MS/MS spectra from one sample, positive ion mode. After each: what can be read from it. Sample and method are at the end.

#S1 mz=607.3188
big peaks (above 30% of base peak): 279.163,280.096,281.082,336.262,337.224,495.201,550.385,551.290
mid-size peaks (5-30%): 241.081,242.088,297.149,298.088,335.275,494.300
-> Ion formula probably C33H51O6P2+. What was isolated is the M+2 isotope of that ion. Retention 57.3 min.

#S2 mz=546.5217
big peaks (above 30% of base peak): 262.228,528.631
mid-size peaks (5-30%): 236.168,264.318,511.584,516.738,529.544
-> Ion formula C36H68NO2+; adduct and structure open. A better scan would help confirm this. Some main peaks are unassigned, so the spectrum may be mixed. Retention 56.1 min.

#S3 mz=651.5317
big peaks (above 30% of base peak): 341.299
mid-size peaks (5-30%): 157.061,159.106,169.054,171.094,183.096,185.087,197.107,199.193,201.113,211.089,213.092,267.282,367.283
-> Ion formula C43H71O4+; adduct and structure open. A better scan would help confirm this. Some main peaks are unassigned, so the spectrum may be mixed. Retention 55.5 min.

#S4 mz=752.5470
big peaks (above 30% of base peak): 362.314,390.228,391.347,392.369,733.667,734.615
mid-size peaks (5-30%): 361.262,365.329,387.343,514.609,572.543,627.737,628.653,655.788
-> Ion formula probably C43H77NO7P+. What was isolated is the M+2 isotope of that ion. Retention 55.0 min.

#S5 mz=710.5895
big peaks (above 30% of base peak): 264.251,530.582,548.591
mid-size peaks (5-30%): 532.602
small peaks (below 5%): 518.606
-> Ion formula probably C42H80NO7+. A better scan would help confirm this. Retention 55.4 min.

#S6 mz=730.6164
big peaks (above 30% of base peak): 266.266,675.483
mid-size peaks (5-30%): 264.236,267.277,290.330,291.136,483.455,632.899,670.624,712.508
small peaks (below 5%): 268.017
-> Ion formula C42H84NO8+; adduct and structure open. A better scan would help confirm this. Retention 56.6 min.

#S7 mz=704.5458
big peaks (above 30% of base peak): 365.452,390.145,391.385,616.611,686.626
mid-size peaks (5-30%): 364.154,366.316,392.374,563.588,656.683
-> Ion formula probably C39H77NO7P+. What was isolated is the M+2 isotope of that ion. Retention 57.2 min.

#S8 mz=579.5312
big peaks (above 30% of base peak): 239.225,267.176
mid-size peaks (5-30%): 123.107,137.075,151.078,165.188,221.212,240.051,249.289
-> Ion formula C37H71O4+; adduct and structure open. A better scan would help confirm this. Retention 57.9 min.

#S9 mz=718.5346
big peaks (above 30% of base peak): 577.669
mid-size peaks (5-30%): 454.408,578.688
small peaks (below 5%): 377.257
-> Ion formula C39H77NO8P+; adduct and structure open. A better scan would help confirm this. Some main peaks are unassigned, so the spectrum may be mixed. Retention 55.2 min.

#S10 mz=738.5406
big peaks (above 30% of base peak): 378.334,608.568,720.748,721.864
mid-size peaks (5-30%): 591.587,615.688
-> Ion formula C42H77NO7P+; adduct and structure open. A better scan would help confirm this. Retention 56.4 min.

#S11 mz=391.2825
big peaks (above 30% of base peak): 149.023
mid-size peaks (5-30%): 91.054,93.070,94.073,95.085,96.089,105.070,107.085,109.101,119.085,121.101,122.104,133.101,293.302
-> Ion C24H39O4+, likely [M+H]+ of C24H38O4; structure open. Retention 56.9 min.
Assigned peaks: m/z 149.023 C8H5O3+ | m/z 133.101 C10H13+ | m/z 121.101 C9H13+ | m/z 119.085 C9H11+ | m/z 109.101 C8H13+ | m/z 107.085 C8H11+ | m/z 105.070 C8H9+ | m/z 95.085 C7H11+ | m/z 93.070 C7H9+ | m/z 91.054 C7H7+

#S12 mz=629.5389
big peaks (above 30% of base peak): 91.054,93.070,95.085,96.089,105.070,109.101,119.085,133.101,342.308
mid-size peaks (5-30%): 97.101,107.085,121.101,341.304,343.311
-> By mass alone: 133.101 C10H13+, 121.101 C9H13+, 119.085 C9H11+, 109.101 C8H13+, 107.085 C8H11+, 105.070 C8H9+, 97.101 C7H13+, 95.085 C7H11+, 93.070 C7H9+, 91.054 C7H7+. Often a marker: 91.054 (benzyl or tropylium); isomers are possible. Formula: undetermined. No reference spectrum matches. Retention 56.3 min.

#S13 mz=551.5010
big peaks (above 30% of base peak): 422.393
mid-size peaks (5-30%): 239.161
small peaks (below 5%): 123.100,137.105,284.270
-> Ion formula probably C35H67O4+. A better scan would help confirm this. Retention 56.5 min.

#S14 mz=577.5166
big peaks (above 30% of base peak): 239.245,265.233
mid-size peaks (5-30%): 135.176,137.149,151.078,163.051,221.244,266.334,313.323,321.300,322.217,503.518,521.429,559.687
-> Ion formula C37H69O4+; adduct and structure open. A better scan would help confirm this. Retention 56.7 min.

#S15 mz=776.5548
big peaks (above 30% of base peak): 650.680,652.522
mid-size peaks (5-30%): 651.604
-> A weak lead: PE 40:5, C45H80NO8P, [M+H-H2O]+. Retention 55.4 min.

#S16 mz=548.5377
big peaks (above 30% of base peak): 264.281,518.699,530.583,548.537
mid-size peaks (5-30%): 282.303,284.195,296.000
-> Ion formula probably C36H70NO2+. A better scan would help confirm this. Retention 55.5 min.

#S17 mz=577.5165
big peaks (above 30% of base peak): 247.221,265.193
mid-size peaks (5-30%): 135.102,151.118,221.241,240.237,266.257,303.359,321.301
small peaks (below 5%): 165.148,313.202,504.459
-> Ion formula C37H69O4+; adduct and structure open. A better scan would help confirm this. Retention 55.4 min.

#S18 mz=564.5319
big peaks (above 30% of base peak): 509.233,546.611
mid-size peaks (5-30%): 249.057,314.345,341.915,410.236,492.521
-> Ion formula C36H70NO3+; adduct and structure open. A better scan would help confirm this. Retention 56.2 min.

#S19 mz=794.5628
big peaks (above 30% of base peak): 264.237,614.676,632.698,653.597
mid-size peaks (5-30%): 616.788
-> Ion formula probably C45H81NO8P+. A better scan would help confirm this. Retention 57.5 min.

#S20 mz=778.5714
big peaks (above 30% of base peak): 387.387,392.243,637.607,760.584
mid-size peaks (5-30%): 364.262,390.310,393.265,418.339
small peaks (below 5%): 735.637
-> Ion formula probably C45H81NO7P+. Retention 58.0 min.

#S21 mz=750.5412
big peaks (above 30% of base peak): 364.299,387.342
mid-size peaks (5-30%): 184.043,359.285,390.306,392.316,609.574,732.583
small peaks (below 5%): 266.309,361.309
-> Ion formula C43H77NO7P+; adduct and structure open. A better scan would help confirm this. Retention 56.1 min.
Assigned peaks: m/z 392.316 C24H42NO3+ | m/z 364.299 C26H38N+ | m/z 361.309 C24H41O2+

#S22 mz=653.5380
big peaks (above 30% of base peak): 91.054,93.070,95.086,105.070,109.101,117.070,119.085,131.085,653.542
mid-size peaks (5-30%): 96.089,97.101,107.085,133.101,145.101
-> By mass alone: 145.101 C11H13+, 133.101 C10H13+, 131.085 C10H11+, 119.085 C9H11+, 117.070 C9H9+, 109.101 C8H13+, 107.085 C8H11+, 105.070 C8H9+, 97.101 C7H13+, 95.086 C7H11+, 93.070 C7H9+, 91.054 C7H7+. Often a marker: 91.054 (benzyl or tropylium); isomers are possible. Formula: undetermined. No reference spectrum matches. Retention 55.7 min.

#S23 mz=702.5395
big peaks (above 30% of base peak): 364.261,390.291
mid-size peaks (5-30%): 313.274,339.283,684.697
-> Ion formula C39H77NO7P+; adduct and structure open. A better scan would help confirm this. Retention 57.0 min.

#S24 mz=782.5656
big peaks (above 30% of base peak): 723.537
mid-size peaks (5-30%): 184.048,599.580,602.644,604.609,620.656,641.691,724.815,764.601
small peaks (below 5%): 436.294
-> Ion formula probably C44H81NO8P+. Retention 56.7 min.

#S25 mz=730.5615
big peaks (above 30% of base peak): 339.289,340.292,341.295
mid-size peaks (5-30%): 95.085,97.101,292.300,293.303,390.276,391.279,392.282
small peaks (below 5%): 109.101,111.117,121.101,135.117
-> By mass alone: 97.101 C7H13+, 95.085 C7H11+. Formula: undetermined. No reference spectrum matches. Retention 57.6 min.

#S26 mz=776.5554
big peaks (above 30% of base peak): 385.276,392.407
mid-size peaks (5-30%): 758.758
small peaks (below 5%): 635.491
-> Ion C45H79NO7P+, likely [M+H]+ of C45H78NO7P; structure open. Some main peaks are unassigned, so the spectrum may be mixed. Retention 57.5 min.

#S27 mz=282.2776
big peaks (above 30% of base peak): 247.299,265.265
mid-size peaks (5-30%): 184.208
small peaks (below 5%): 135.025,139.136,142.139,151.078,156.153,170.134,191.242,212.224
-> Ion formula C18H36NO+; adduct and structure open. A better scan would help confirm this. Some main peaks are unassigned, so the spectrum may be mixed. Retention 55.3 min.

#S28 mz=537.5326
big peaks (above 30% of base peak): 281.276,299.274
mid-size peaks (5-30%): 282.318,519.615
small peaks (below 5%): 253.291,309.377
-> Ion formula C34H69N2O2+; adduct and structure open. A better scan would help confirm this. Some main peaks are unassigned, so the spectrum may be mixed. Retention 57.0 min.

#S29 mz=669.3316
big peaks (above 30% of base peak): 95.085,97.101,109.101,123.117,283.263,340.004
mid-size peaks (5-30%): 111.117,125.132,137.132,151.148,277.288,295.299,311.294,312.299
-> By mass alone: 151.148 C11H19+, 137.132 C10H17+, 125.132 C9H17+, 123.117 C9H15+, 111.117 C8H15+, 109.101 C8H13+, 97.101 C7H13+, 95.085 C7H11+. Formula: undetermined. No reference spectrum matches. Retention 56.0 min.

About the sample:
Organism or sample type: Mus musculus
Instrument: LTQ Orbitrap Velos
Study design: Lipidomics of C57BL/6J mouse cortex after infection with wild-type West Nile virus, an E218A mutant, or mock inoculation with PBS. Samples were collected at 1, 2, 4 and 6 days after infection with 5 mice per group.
Treatment: wild-type West Nile virus
Material: brain cortex
Method: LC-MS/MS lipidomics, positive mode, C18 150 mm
Time: 4 days
Strain: C57BL/6J
Extract: MPLEx chloroform/methanol, lipid phase
Dataset: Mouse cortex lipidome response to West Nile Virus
